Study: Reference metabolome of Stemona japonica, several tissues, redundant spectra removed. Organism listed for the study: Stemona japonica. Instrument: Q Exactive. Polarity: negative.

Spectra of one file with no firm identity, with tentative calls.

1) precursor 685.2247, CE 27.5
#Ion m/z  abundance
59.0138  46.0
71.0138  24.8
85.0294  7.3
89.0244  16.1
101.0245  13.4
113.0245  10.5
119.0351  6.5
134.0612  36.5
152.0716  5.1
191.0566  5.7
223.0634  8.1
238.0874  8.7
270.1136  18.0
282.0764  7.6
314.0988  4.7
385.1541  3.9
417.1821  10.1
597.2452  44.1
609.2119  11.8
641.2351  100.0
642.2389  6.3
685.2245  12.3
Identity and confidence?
Losses from the precursor: CO2 to 641.2351. By mass alone: 152.0716 C8H10NO2-, 119.0351 C4H7O4-, 113.0245 C5H5O3-, 101.0245 C4H5O3-, 89.0244 C3H5O3-, 85.0294 C4H5O2-, 71.0138 C3H3O2-, 59.0138 C2H3O2-. Possible markers: 89.0244 (lactate). Tentative formulas, best first: C33H37N2O14- (score 0.35, explains 93%). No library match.

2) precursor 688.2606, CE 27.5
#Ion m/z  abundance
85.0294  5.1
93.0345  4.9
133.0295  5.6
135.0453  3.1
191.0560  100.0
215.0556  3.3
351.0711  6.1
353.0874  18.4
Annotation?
Tentative formulas, best first: C34H42NO14- (score 0.61, explains 97%). If right, neutral C34H43NO14, [M-H]-. If C34H42NO14-: assigned ions: 353.0874 C16H17O9-, 351.0711 C16H15O9-, 191.0560 C7H11O6-, 133.0295 C8H5O2-, 93.0345 C6H5O-, 85.0294 C4H5O2-. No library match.

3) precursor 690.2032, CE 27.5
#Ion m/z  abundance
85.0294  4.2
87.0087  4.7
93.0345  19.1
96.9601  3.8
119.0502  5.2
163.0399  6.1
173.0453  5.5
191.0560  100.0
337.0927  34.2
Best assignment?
Tentative formulas, best first: C32H36NO16- (score 0.69, explains 90%). If right, neutral C32H37NO16, [M-H]-. If C32H36NO16-: peaks explained: 337.0927 C16H17O8-, 191.0560 C7H11O6-, 173.0453 C7H9O5-, 163.0399 C9H7O3-, 119.0502 C8H7O-, 93.0345 C6H5O-, 87.0087 C3H3O3-, 85.0294 C4H5O2-. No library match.

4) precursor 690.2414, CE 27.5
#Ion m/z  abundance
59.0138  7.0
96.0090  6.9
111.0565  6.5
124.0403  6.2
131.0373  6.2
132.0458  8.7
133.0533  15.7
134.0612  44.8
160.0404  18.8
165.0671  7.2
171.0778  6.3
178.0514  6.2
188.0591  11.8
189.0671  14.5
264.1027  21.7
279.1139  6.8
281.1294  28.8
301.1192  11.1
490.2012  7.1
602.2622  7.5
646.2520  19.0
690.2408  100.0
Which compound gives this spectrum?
Losses from the precursor: CO2 to 646.2520. By mass alone: 171.0778 C7H11N2O3-, 124.0403 C6H6NO2-, 111.0565 C5H7N2O-, 96.0090 C4H2NO2-, 59.0138 C2H3O2-. Tentative formulas, best first: C34H36N5O11- (score 0.17, explains 100%). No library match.

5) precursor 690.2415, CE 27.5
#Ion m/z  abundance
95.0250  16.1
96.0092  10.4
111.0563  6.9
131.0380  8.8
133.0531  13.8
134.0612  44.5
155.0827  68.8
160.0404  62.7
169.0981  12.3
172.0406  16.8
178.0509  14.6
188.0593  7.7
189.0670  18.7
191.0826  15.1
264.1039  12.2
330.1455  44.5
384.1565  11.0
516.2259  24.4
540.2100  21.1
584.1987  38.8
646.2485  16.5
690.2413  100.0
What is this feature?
By mass alone: 169.0981 C8H13N2O2-, 155.0827 C7H11N2O2-, 111.0563 C5H7N2O-, 96.0092 C4H2NO2-, 95.0250 C4H3N2O-. Tentative formulas, best first: C34H36N5O11- (score 0.15, explains 96%). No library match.

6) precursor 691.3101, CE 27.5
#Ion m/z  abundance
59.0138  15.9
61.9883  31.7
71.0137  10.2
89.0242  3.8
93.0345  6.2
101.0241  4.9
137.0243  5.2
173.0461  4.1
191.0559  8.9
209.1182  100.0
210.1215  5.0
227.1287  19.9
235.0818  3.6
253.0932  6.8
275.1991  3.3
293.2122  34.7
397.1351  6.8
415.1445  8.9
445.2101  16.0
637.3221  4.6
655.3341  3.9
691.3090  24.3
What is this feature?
By mass alone: 93.0345 C6H5O-, 71.0137 C3H3O2-, 59.0138 C2H3O2-. No formula scored well. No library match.

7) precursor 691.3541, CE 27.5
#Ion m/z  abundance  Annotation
59.0138  20.9  C2H3O2-
71.0138  12.7  C3H3O2-
85.0296  3.2
89.0244  11.1  C3H5O3-
101.0244  9.1  C4H5O3-
113.0244  4.4  C5H5O3-
125.0245  3.7
195.1388  8.1  C12H19O2-
223.1337  5.5  C13H19O3-
235.0818  3.1
275.2013  4.0  C18H27O2-
293.2121  100.0  C18H29O3-
294.2154  6.2
397.1348  23.2  C15H25O12-
415.1453  26.3  C15H27O13-
Identity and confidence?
Ion formula probably C33H55O15-. Confidence 0.80.

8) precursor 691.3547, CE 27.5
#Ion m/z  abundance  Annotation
59.0138  11.8  C2H3O2-
61.9883  9.3
71.0138  8.1  C3H3O2-
83.0503  4.4  C5H7O-
89.0244  3.1
97.0659  4.0  C6H9O-
101.0244  4.6  C4H5O3-
151.1130  11.4  C10H15O-
169.1234  73.0  C10H17O2-
173.0455  3.2
191.0564  7.0  C7H11O6-
197.1182  3.5
209.1182  46.8  C12H17O3-
213.1129  10.4  C11H17O4-
227.1287  4.4  C12H19O4-
253.0932  4.4  C9H17O8-
449.2028  4.4  C20H33O11-
659.3283  100.0  C32H51O14- loss of CH4O
660.3310  11.9
691.3553  12.0  C33H55O15- (precursor)
Identity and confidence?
Tentatively the lipid MGDG 24:3;O5 (C33H56O15, [M-H]-). Confidence 0.56.
